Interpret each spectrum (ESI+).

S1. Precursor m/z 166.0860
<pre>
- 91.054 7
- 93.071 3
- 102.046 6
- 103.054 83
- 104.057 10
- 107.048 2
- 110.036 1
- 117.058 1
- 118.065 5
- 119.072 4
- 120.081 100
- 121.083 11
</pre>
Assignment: Tentatively Phenylalanine, NC(Cc1ccccc1)C(=O)O (C9H11NO2, [M+H]+). RT 0.6 min.
Chance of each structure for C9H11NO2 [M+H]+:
Phenylalanine, NC(Cc1ccccc1)C(=O)O: 0.67
other: 0.33
Assigned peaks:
91.054 C7H7+
103.054 C8H7+
118.065 C8H8N+
120.081 C8H10N+

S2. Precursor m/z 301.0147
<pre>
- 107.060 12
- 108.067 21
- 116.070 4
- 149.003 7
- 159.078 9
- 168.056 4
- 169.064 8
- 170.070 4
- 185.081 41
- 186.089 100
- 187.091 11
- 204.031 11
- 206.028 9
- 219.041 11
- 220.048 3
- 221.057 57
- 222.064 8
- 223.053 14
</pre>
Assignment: Precursor loses SO3 to 221.057. Tentative formulas, best first: C10H10ClN4O3S+ (71% of fragment height). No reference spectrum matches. RT 0.7 min.

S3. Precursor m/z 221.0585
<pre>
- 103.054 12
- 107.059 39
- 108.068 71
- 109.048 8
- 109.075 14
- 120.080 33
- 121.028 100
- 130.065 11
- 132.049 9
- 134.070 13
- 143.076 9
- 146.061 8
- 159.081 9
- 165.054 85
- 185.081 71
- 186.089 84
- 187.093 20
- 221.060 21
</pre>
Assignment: Tentative composition C10H10ClN4+. RT 0.7 min.
Chance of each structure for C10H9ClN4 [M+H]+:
4-N-(6-chloropyridazin-3-yl)benzene-1,4-diamine, Nc1ccc(Nc2ccc(Cl)nn2)cc1: 0.38
4-N-(5-chloropyrimidin-2-yl)benzene-1,4-diamine, Nc1ccc(Nc2ncc(Cl)cn2)cc1: 0.04
other: 0.58
Assigned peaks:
103.054 C8H7+
107.059 C6H7N2+
109.075 C6H9N2+
120.080 C8H10N+
130.065 C9H8N+
134.070 C7H8N3+
185.081 C10H9N4+
221.060 C10H10ClN4+ (precursor)

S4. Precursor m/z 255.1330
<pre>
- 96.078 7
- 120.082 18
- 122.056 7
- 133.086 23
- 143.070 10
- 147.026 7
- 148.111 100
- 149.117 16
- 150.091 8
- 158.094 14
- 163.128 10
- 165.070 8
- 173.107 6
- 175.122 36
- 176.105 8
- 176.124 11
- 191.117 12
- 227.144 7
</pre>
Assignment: Likely formula C12H18N2O4 ([M+H]+, ion C12H19N2O4+). RT 0.8 min.
Chance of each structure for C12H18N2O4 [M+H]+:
pyrraline, NC(CCCCn1c(C=O)ccc1CO)C(=O)O: 0.30
other: 0.70
Assigned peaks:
120.082 C8H10N+
133.086 C6H13O3+
143.070 C7H11O3+
148.111 C10H14N+
150.091 C9H12NO+
173.107 C11H13N2+
175.122 C11H15N2+
176.105 C11H14NO+
191.117 C11H15N2O+

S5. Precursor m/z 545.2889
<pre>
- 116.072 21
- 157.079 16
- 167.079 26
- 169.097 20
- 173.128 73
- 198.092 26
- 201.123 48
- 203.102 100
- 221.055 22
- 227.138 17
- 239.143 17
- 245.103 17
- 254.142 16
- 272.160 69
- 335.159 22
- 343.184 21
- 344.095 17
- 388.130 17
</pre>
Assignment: Tentatively CC(NC(=O)C(NC(=O)C(N)C(C)O)C(C)C)C(=O)NC(C)C(=O)N1CCCC1C(=O)NC(CO)C(=O)O or a related isomer (C23H40N6O9, [M+H]+). Class: Polypeptides. This scan alone may not settle the call. RT 0.8 min.
Chance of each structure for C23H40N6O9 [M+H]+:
CC(NC(=O)C(NC(=O)C(N)C(C)O)C(C)C)C(=O)NC(C)C(=O)N1CCCC1C(=O)NC(CO)C(=O)O: 0.33
other: 0.67
Assigned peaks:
169.097 C8H13N2O2+
173.128 C8H17N2O2+
198.092 C13H12NO+
201.123 C9H17N2O3+
227.138 C11H19N2O3+
239.143 C17H19O+
272.160 C12H22N3O4+
335.159 C17H23N2O5+
343.184 C16H27N2O6+
344.095 C14H18NO9+

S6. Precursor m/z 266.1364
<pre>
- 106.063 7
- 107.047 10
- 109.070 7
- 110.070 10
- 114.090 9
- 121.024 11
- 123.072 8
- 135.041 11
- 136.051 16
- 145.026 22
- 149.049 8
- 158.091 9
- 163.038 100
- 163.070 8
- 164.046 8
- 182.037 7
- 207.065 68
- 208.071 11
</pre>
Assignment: Tentatively Caffeoylcholine, C[N+](C)(C)CCOC(=O)C=Cc1ccc(O)c(O)c1 or a related isomer (C14H20NO4, [M]+). RT 1.3 min.
Assigned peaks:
106.063 C7H8N+
107.047 C7H7O+
114.090 C6H12NO+
163.038 C9H7O3+
207.065 C11H11O4+

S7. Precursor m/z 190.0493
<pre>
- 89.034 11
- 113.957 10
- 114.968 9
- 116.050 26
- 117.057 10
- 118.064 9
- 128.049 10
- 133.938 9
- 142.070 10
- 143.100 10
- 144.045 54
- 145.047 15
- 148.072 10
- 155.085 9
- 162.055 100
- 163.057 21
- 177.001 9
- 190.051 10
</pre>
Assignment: Likely formula C10H7NO3 ([M+H]+, ion C10H8NO3+). RT 1.5 min.
Chance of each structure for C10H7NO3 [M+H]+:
Kynurenic acid, O=C(O)c1cc(=O)c2ccccc2[nH]1: 0.07
8-hydroxy-2-quinolinecarboxylic acid, O=C(O)c1ccc2cccc(O)c2n1: 0.07
other: 0.86
Assigned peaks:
116.050 C8H6N+
118.064 C8H8N+
128.049 C9H6N+
144.045 C9H6NO+
162.055 C9H8NO2+
190.051 C10H8NO3+ (precursor)

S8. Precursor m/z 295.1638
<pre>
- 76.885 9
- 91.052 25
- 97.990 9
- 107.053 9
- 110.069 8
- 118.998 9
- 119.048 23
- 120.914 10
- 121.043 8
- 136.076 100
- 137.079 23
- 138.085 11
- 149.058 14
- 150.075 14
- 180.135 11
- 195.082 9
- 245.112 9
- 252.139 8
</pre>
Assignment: Likely formula C15H22N2O4 ([M+H]+, ion C15H23N2O4+). Class: Carboxylic acids and derivatives. RT 2.4 min.
Assigned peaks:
119.048 C8H7O+
136.076 C8H10NO+
149.058 C9H9O2+
150.075 C5H12NO4+

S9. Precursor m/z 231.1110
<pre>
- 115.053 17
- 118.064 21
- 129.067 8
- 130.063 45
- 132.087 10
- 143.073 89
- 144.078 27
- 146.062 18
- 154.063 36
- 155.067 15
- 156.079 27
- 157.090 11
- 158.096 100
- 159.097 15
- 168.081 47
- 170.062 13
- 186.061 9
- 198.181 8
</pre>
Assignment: [M+H]+ of C13H14N2O2, probably Tetrahydroharman-3-carboxylic acid, CC1NC(C(=O)O)Cc2c1[nH]c1ccccc21. Class: Harmala alkaloids. This scan alone may not settle the call. RT 2.7 min.
Chance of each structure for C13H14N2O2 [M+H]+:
Tetrahydroharman-3-carboxylic acid, CC1NC(C(=O)O)Cc2c1[nH]c1ccccc21: 0.80
other: 0.20
Assigned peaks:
115.053 C9H7+
118.064 C8H8N+
129.067 C5H9N2O2+
156.079 C11H10N+
158.096 C11H12N+
168.081 C12H10N+

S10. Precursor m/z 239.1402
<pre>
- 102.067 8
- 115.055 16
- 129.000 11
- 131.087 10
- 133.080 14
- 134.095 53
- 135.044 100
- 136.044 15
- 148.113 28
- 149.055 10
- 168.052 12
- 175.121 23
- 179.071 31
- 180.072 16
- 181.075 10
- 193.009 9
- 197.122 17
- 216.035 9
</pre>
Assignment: Tentative composition C12H19N2O3+. This scan alone may not settle the call. RT 2.8 min.
Assigned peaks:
115.055 C9H7+
134.095 C9H12N+
135.044 C8H7O2+
148.113 C10H14N+
175.121 C11H15N2+
179.071 C10H11O3+

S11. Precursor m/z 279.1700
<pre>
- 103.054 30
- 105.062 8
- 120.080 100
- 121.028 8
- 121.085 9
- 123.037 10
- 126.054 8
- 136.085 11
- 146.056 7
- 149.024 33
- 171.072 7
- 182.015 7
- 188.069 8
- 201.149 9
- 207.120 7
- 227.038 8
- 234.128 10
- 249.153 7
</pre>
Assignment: Likely formula C15H22N2O3 ([M+H]+, ion C15H23N2O3+). Class: Carboxylic acids and derivatives. RT 3.1 min.
Assigned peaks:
103.054 C8H7+
120.080 C8H10N+
121.028 C7H5O2+
126.054 C6H8NO2+
149.024 C8H5O3+
201.149 C11H21O3+

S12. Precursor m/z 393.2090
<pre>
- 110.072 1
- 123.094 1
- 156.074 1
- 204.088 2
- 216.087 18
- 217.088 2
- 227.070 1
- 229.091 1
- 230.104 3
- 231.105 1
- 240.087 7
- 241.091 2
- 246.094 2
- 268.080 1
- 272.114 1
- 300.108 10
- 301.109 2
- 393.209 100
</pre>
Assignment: Likely formula C19H28N4O5 ([M+H]+, ion C19H29N4O5+). Class: Polypeptides. This scan alone may not settle the call. RT 3.1 min.
Assigned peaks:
216.087 C9H14NO5+
229.091 C8H13N4O4+
240.087 C11H14NO5+
393.209 C19H29N4O5+ (precursor)

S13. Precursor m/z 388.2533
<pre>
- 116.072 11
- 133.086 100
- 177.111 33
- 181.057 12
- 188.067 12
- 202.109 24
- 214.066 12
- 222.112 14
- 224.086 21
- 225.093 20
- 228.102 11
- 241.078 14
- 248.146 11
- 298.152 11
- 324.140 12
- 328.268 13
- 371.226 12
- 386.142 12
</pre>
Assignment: [M+NH4]+ of C16H34O9, probably Octaethylene glycol, OCCOCCOCCOCCOCCOCCOCCOCCO. RT 3.1 min.

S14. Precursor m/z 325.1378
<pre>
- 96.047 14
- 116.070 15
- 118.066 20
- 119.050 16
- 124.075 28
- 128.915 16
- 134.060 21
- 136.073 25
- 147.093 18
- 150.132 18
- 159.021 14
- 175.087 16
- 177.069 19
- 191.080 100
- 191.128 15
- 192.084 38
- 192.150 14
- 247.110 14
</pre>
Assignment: Tentative composition C15H21N2O6+. This spectrum alone may not be enough to confirm it. RT 3.1 min.
Chance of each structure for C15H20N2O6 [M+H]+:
Quinoxalinedione + 2Methyl +, Cc1cc2[nH]c(=O)c(=O)n(CC(O)C(O)C(O)CO)c2cc1C: 0.33
other: 0.67
Assigned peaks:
116.070 C5H10NO2+
118.066 C8H8N+
124.075 C7H10NO+
134.060 C8H8NO+
175.087 C10H11N2O+
177.069 C14H9+
191.080 C10H11N2O2+

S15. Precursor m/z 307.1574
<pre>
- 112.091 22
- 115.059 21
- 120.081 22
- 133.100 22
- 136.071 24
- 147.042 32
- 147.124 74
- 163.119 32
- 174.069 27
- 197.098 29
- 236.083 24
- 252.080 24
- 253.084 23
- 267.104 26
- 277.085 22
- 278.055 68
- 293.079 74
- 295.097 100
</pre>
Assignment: Fragments with one fitting formula: 147.124 C5H15N4O+, 120.081 C8H10N+. Often a marker: 120.081 (phenylalanine immonium); isomers are possible. No formula scored well. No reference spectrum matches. RT 3.2 min.

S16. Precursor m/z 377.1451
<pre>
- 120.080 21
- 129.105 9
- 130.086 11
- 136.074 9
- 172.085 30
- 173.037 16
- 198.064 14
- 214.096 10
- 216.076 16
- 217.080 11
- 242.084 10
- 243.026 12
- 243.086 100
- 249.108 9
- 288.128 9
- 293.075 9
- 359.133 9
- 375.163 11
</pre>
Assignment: [M+H]+ of C17H20N4O6, probably Riboflavin, Cc1cc2nc3c(=O)[nH]c(=O)nc-3n(CC(O)C(O)C(O)CO)c2cc1C. RT 3.2 min.
Chance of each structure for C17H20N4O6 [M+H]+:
Riboflavin, Cc1cc2nc3c(=O)[nH]c(=O)nc-3n(CC(O)C(O)C(O)CO)c2cc1C: 0.82
Cc1ccc2c(nc3c(=O)[nH]c(=O)nc-3n2CC(O)C(O)C(O)CO)c1C: 0.07
other: 0.11
Assigned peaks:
120.080 C8H10N+
130.086 C6H12NO2+
172.085 C10H10N3+
198.064 C11H8N3O+
214.096 C12H12N3O+
216.076 C11H10N3O2+
217.080 C8H13N2O5+
249.108 C9H17N2O6+
293.075 C13H13N2O6+
359.133 C17H19N4O5+

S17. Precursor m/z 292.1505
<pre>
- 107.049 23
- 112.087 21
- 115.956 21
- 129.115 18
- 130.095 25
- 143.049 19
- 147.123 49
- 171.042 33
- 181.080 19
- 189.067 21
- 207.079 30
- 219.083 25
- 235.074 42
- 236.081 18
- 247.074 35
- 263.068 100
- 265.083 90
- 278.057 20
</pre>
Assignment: Precursor loses C6H12O6 to 112.087. Fragments with one fitting formula: 147.123 C5H15N4O+. No formula scored well. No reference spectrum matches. RT 3.2 min.

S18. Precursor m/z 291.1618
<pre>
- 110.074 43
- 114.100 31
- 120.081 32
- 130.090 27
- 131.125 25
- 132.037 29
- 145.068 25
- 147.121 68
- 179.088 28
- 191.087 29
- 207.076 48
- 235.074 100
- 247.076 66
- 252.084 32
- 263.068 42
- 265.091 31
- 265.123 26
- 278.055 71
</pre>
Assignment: Fragments with one fitting formula: 120.081 C8H10N+. Often a marker: 120.081 (phenylalanine immonium); isomers are possible. No formula scored well. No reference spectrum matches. RT 3.3 min.

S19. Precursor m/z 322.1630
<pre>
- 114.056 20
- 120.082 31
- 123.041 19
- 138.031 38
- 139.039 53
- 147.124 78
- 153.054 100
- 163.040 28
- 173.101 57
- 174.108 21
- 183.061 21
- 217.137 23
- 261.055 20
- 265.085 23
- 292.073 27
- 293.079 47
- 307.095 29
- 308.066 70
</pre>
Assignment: Fragments with one fitting formula: 173.101 C6H13N4O2+, 147.124 C5H15N4O+, 114.056 C5H8NO2+. No formula scored well. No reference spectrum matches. RT 3.3 min.

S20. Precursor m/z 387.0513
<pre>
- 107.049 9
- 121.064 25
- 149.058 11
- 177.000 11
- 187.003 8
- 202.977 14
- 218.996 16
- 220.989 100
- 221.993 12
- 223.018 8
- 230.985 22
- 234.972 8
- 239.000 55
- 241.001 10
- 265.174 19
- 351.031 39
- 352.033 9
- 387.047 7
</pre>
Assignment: Precursor loses 2 H2O to 351.031. Tentative formulas, best first: C11H19N2O9S2+ (91% of fragment height). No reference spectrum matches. RT 3.4 min.

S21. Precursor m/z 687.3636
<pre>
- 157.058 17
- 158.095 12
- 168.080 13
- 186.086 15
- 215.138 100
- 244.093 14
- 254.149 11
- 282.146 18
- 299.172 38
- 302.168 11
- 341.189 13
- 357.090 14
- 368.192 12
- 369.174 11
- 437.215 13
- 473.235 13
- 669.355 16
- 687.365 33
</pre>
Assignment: Precursor loses H2O to 669.355. No formula scored well. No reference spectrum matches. RT 3.4 min.

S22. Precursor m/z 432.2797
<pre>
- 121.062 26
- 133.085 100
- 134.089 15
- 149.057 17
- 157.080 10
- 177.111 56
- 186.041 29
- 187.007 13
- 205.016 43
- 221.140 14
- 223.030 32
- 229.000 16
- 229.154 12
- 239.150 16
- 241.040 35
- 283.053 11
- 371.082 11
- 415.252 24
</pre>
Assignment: Composition C18H42NO10+; not identified further. This scan alone may not settle the call. RT 3.4 min.

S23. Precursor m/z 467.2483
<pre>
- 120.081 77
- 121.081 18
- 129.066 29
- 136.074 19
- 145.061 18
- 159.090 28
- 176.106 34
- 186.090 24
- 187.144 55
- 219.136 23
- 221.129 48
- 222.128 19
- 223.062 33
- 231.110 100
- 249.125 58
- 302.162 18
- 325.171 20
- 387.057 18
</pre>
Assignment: Likely formula C22H34N4O7 ([M+H]+, ion C22H35N4O7+). Class: Polypeptides. This scan alone may not settle the call. RT 3.4 min.
Assigned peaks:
120.081 C8H10N+
129.066 C5H9N2O2+
145.061 C5H9N2O3+
159.090 C10H11N2+
176.106 C11H14NO+
186.090 C12H12NO+
187.144 C9H19N2O2+
221.129 C12H17N2O2+
222.128 C16H16N+
223.062 C12H7N4O+
231.110 C13H15N2O2+
302.162 C20H20N3+
325.171 C11H25N4O7+

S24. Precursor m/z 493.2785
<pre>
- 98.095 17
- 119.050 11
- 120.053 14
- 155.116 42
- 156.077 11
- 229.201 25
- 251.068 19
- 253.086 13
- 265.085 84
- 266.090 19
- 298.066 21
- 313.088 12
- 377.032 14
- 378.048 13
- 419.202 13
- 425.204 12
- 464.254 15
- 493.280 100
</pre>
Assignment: Tentatively O=C1C2c3cc(ccc3OC2c2ccc(O)cc2)C2CC(O)=NCCCN1CCCCNCCCN2 or a related isomer (C28H36N4O4, [M+H]+). This scan alone may not settle the call. RT 3.4 min.
Chance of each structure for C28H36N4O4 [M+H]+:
O=C1C2c3cc(ccc3OC2c2ccc(O)cc2)C2CC(O)=NCCCN1CCCCNCCCN2: 0.31
O=C1CC2NCCCNCCCCN(CCCN1)C(=O)C=Cc1ccc(O)c(c1)Oc1ccc2cc1: 0.11
O=C1CC2NCCCNCCCCN(CCCN1)C(=O)C1c3c(cccc32)OC1c1ccc(O)cc1: 0.10
O=C1CC2NCCCCNCCCN(CCCN1)C(=O)C1c3cc2ccc3OC1c1ccc(O)cc1: 0.05
other: 0.43
Assigned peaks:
98.095 C6H12N+
119.050 C8H7O+
155.116 C8H15N2O+
156.077 C6H10N3O2+
229.201 C11H25N4O+
251.068 C16H11O3+
253.086 C16H13O3+
265.085 C17H13O3+
419.202 C24H27N4O3+
464.254 C27H34N3O4+
493.280 C28H37N4O4+ (precursor)

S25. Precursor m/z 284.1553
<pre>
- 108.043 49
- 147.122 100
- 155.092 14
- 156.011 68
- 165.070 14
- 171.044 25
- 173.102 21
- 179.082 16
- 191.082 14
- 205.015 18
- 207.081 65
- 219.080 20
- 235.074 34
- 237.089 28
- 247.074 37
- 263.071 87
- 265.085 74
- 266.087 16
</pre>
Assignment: Fragments with one fitting formula: 147.122 C5H15N4O+. No formula scored well. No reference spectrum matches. RT 3.5 min.

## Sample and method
Listed for the study as a whole: Homo sapiens, Rattus norvegicus
Mass spectrometer: maXis
Preparation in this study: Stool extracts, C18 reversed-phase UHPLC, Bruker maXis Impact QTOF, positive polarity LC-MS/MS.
Material: stool
Method: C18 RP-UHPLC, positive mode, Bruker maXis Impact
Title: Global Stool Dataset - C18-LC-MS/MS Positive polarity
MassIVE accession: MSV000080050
